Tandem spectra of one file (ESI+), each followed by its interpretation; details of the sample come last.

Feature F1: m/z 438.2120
- >30%: 117.055 [C5H9O3+]
- 5-30%: 287.128 [C17H19O4+ (loss of C5H13NO4)] 288.023
- <5%: 260.028 320.050 334.065 392.071
Call: Tentative composition C22H32NO8+. This ion alone may not settle the call. Confidence 0.75. Observed at 9.6 min.

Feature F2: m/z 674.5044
- >30%: 117.091 [C6H13O2+] 175.133 [C9H19O3+]
- 5-30%: 99.081 [C6H11O+] 101.097 [C6H13O+] 115.076 [C6H11O2+] 117.055 [C5H9O3+] 131.070 [C6H11O3+] 145.086 [C7H13O3+] 233.175 [C12H25O4+]
- <5%: 81.071 87.045 [C4H7O2+] 97.065 [C6H9O+] 157.122 [C9H17O2+] 159.138 291.217
Call: Likely PPG (11), CC(O)COC(C)COC(C)COC(C)COC(C)COC(C)COC(C)COC(C)COC(C)COC(C)COC(C)CO (C33H68O12, [M+NH4]+). Class: Organooxygen compounds. Confidence 0.70. Observed at 9.6 min.
Candidates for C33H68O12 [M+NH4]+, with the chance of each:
PPG (11), CC(O)COC(C)COC(C)COC(C)COC(C)COC(C)COC(C)COC(C)COC(C)COC(C)COC(C)CO: 0.70
something else: 0.30

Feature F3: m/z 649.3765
- >30%: 577.356 [C27H54NaO11+ (loss of C3H4O2)] 649.377 [C30H58NaO13+ precursor]
- 5-30%: 505.335 [C24H50NaO9+ (loss of C6H8O4)]
- <5%: 117.055 [C5H9O3+] 591.371 [C28H56NaO11+ (loss of C2H2O2)]
Call: Tentative composition C30H58NaO13+. Confidence 0.56. Observed at 9.6 min.

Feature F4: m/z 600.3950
- >30%: 131.070 [C6H11O3+] 145.086 [C7H13O3+]
- 5-30%: 87.045 [C4H7O2+] 103.076 [C5H11O2+] 117.091 [C6H13O2+]
- <5%: 115.076 175.133 189.112 [C9H17O4+]
Call: C28H58NO12+; most likely C28H54O12 as [M+NH4]+. No structure assigned. Confidence 0.88. Observed at 9.6 min.

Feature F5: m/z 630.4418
- >30%: 131.070 [C6H11O3+]
- 5-30%: 117.055 [C5H9O3+] 117.091 [C6H13O2+] 145.086 [C7H13O3+] 175.133 [C9H19O3+]
- <5%: 87.045 115.076 [C6H11O2+] 189.112 233.174
Call: C30H64NO12+; most likely C30H60O12 as [M+NH4]+. No structure assigned. Confidence 0.90. Observed at 9.7 min.

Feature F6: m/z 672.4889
- >30%: 115.076 [C6H11O2+] 117.091 [C6H13O2+]
- 5-30%: 87.045 [C4H7O2+] 97.065 [C6H9O+] 99.081 [C6H11O+] 117.055 [C5H9O3+] 131.070 [C6H11O3+] 175.133 [C9H19O3+]
- <5%: 75.045 81.070 87.081 101.096 [C6H13O+] 145.086 157.122 173.117 233.175 [C12H25O4+]
Call: C33H70NO12+; most likely C33H66O12 as [M+NH4]+. No structure assigned. Confidence 0.85. Observed at 9.7 min.
Candidates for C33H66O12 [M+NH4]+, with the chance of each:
CC(O)COC(C)COC(C)COC(C)COC(C)COC(C)COC(C)COC(C)COC(C)COC(C)COCC1CO1 (in silico): 0.13
something else: 0.87

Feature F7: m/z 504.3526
- >30%: 147.117 [C11H15+]
- 5-30%: 91.055 [C7H7+] 105.070 [C8H9+] 107.086 [C8H11+] 119.086 [C9H11+]
- <5%: 79.055 81.070 [C6H9+] 93.070 95.086 121.101 123.117 131.070 145.101 [C11H13+] 325.118
Call: Tentative composition C26H50NO8+. Confidence 0.58. Observed at 9.7 min.
Candidates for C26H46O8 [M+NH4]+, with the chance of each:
C=CC(C)(O)CCC1C(C)(O)CCC2C(C)(C)CC(OC3OC(CO)C(O)C(O)C3O)CC21C: 0.06
CC(=CCO)CCC1C(C)(O)CCC2C(C)(COC3OC(CO)C(O)C(O)C3O)CCCC12C: 0.06
C=C1CC(O)C2C(C)(CO)CCCC2(C)C1CCC(C)CCOC1OC(CO)C(O)C(O)C1O: 0.05
something else: 0.83

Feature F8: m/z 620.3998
- >30%: 105.070 [C8H9+] 133.101 [C10H13+] 219.138 [C14H19O2+]
- 5-30%: 81.070 [C6H9+] 91.055 [C7H7+] 93.070 [C7H9+] 107.086 [C8H11+] 117.055 [C5H9O3+] 117.091 [C6H13O2+] 119.086 [C9H11+] 121.101 [C9H13+] 131.086 [C10H11+] 135.117 [C10H15+] 143.086 [C11H11+] 145.101 [C11H13+] 149.096 [C10H13O+] 151.112 [C10H15O+] 161.096 [C11H13O+] 173.132 [C13H17+] 179.107 [C11H15O2+] 191.143 [C13H19O+] 237.148 [C14H21O3+]
- <5%: 79.055 87.045 [C4H7O2+] 99.044 115.076 [C6H11O2+] 123.117 135.080 [C9H11O+] 147.117 161.132 163.112 [C11H15O+] 175.096 175.133 175.148 201.127 [C14H17O+] 207.138
Call: C31H58NO11+; most likely C31H54O11 as [M+NH4]+. No structure assigned. A better scan would help confirm this. Confidence 0.83. Observed at 9.8 min.

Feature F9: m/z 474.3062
- >30%: 105.070 [C8H9+] 133.101 [C10H13+] 145.086 [C7H13O3+] 161.096 [C11H13O+] 219.138 [C14H19O2+]
- 5-30%: 81.070 [C6H9+] 87.045 [C4H7O2+] 91.055 [C7H7+] 93.070 [C7H9+] 107.086 [C8H11+] 119.086 [C9H11+] 121.101 [C9H13+] 131.085 [C10H11+] 135.117 [C10H15+] 143.085 [C11H11+] 145.101 [C11H13+] 149.096 [C10H13O+] 151.112 [C10H15O+] 163.112 [C11H15O+] 173.132 [C13H17+] 179.107 [C11H15O2+] 191.143 [C13H19O+] 237.148 [C14H21O3+]
- <5%: 79.055 95.086 99.044 109.101 115.076 [C6H11O2+] 117.055 [C5H9O3+] 117.091 123.117 135.080 [C9H11O+] 147.117 [C11H15+] 161.132 201.127 [C14H17O+] 207.138
Call: Tentative composition C24H44NO8+. Confidence 0.78. Observed at 9.8 min.

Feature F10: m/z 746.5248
- >30%: 131.070 [C6H11O3+]
- 5-30%: 103.076 [C5H11O2+] 115.076 [C6H11O2+] 117.055 [C5H9O3+] 117.091 [C6H13O2+] 175.133 [C9H19O3+]
- <5%: 87.045 99.081 189.112 [C9H17O4+] 233.174 247.154
Call: C36H76NO14+; most likely C36H72O14 as [M+NH4]+. No structure assigned. Confidence 0.74. Observed at 9.8 min.
Candidates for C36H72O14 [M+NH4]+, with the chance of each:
CC(O)COC(C)COC(C)COC(C)COC(C)COC(C)COC(C)COC(C)COC(C)COC(C)COC(C)COC(C)C(=O)O (in silico): 0.10
CC(O)COC(C)COC(C)COC(C)COC(C)COC(C)COC(C)COC(C)COC(C)COC(C)COC(C)COCCC(=O)O: 0.05
something else: 0.85

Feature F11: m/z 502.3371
- >30%: 117.055 [C5H9O3+] 163.112 [C11H15O+]
- 5-30%: 81.070 [C6H9+] 83.086 [C6H11+] 87.045 [C4H7O2+] 91.055 [C7H7+] 93.070 [C7H9+] 95.086 [C7H11+] 105.070 [C8H9+] 107.086 [C8H11+] 111.081 [C7H11O+] 119.086 [C9H11+] 121.065 [C8H9O+] 121.101 [C9H13+] 131.070 [C6H11O3+] 133.065 [C9H9O+] 133.101 [C10H13+] 135.081 [C9H11O+] 135.117 [C10H15+] 137.060 [C8H9O2+] 139.112 [C9H15O+] 143.107 [C8H15O2+] 145.101 [C11H13+] 147.080 [C10H11O+] 149.096 [C10H13O+] 161.081 [C7H13O4+] 161.096 [C11H13O+] 165.091 [C10H13O2+] 171.138 [C10H19O2+] 175.112 [C12H15O+] 177.127 [C12H17O+] 193.159 [C13H21O+] 203.143 [C14H19O+] 221.154 [C14H21O2+] 231.138 [C15H19O2+] 279.195 [C17H27O3+]
Call: C26H48NO8+; most likely C26H44O8 as [M+NH4]+. No structure assigned. Confidence 0.85. Observed at 9.8 min.

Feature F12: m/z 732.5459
- >30%: 117.091 [C6H13O2+] 175.133 [C9H19O3+]
- 5-30%: 97.065 [C6H9O+] 99.081 [C6H11O+] 101.097 [C6H13O+] 115.076 [C6H11O2+] 131.070 [C6H11O3+] 145.086 [C7H13O3+] 157.122 [C9H17O2+] 233.175 [C12H25O4+]
- <5%: 81.070 87.045 [C4H7O2+] 117.055 [C5H9O3+] 159.138 291.216
Call: Likely PPG (12), CC(O)COC(C)COC(C)COC(C)COC(C)COC(C)COC(C)COC(C)COC(C)COC(C)COC(C)COC(C)CO (C36H74O13, [M+NH4]+). Class: Organooxygen compounds. Confidence 0.89. Observed at 9.8 min.
Candidates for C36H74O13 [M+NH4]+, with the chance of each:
PPG (12), CC(O)COC(C)COC(C)COC(C)COC(C)COC(C)COC(C)COC(C)COC(C)COC(C)COC(C)COC(C)CO: 0.89
something else: 0.11

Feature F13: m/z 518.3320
- >30%: 105.070 [C8H9+] 131.070 [C6H11O3+] 133.101 [C10H13+] 161.096 [C11H13O+] 219.138 [C14H19O2+]
- 5-30%: 81.070 [C6H9+] 91.055 [C7H7+] 93.070 [C7H9+] 107.086 [C8H11+] 116.071 119.086 [C9H11+] 121.101 [C9H13+] 131.085 [C10H11+] 135.117 [C10H15+] 143.085 [C11H11+] 145.101 [C11H13+] 149.096 [C10H13O+] 151.112 [C10H15O+] 173.132 [C13H17+] 179.107 [C11H15O2+] 191.143 [C13H19O+] 207.101 [C12H15O3+] 237.148 [C14H21O3+]
- <5%: 87.045 88.076 115.076 [C6H11O2+] 117.091 135.080 [C9H11O+] 146.081 147.117 163.112 [C11H15O+] 173.096 [C12H13O+] 174.076 201.127 [C14H17O+] 458.217 518.326 [C26H48NO9+ precursor]
Call: C26H48NO9+; most likely C26H44O9 as [M+NH4]+. No structure assigned. Confidence 0.87. Observed at 9.9 min.

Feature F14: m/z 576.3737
- >30%: 105.070 [C8H9+] 133.101 [C10H13+]
- 5-30%: 81.070 [C6H9+] 91.055 [C7H7+] 93.070 [C7H9+] 107.086 [C8H11+] 119.086 [C9H11+] 121.101 [C9H13+] 131.070 [C6H11O3+] 131.085 [C10H11+] 143.085 [C11H11+] 145.101 [C11H13+] 149.096 [C10H13O+] 151.112 [C10H15O+] 161.096 [C11H13O+] 173.132 [C13H17+] 179.106 [C11H15O2+] 191.143 [C13H19O+] 219.138 [C14H19O2+] 237.148 [C14H21O3+]
- <5%: 79.055 87.045 109.101 115.076 117.091 [C6H13O2+] 123.117 135.080 [C9H11O+] 135.117 [C10H15+] 147.117 161.132 163.112 [C11H15O+] 175.148 201.127 576.377 [C29H54NO10+ precursor]
Call: Tentative composition C29H54NO10+. The call may need more than this one scan. Confidence 0.68. Observed at 10.0 min.

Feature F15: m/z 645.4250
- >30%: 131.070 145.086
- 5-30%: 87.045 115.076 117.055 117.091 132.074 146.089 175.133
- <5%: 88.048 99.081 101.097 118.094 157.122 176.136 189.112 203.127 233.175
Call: C30H62NO13+; most likely C30H58O13 as [M+NH4]+. No structure assigned. The selected precursor is its M+1 isotope peak. Confidence 0.87. Observed at 10.0 min.

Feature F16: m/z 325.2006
- >30%: 209.117 [C12H17O3+ (loss of C6H12O2)] 237.112 [C13H17O4+ (loss of C5H12O)]
- 5-30%: 111.044 [C6H7O2+] 153.054 [C8H9O3+ (loss of C10H20O2)] 181.049 [C9H9O4+ (loss of C9H20O)] 191.106 [C12H15O2+ (loss of C6H14O3)] 269.138 [C14H21O5+ (loss of C4H8)] 293.174 [C17H25O4+ (loss of CH4O)]
- <5%: 115.039 141.127 181.122 193.086 194.089 219.101 236.136 250.151 251.127 325.202 [C18H29O5+ precursor]
Call: C18H29O5+; most likely C18H28O5 as [M+H]+. No structure assigned. Confidence 0.84. Observed at 10.0 min.

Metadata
Source given for the study: environmental samples
Mass spectrometer: Q Exactive
Preparation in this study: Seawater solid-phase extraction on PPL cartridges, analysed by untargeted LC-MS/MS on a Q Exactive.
Extract: PPL solid-phase extraction
Material: coastal sea water DOM
Dataset: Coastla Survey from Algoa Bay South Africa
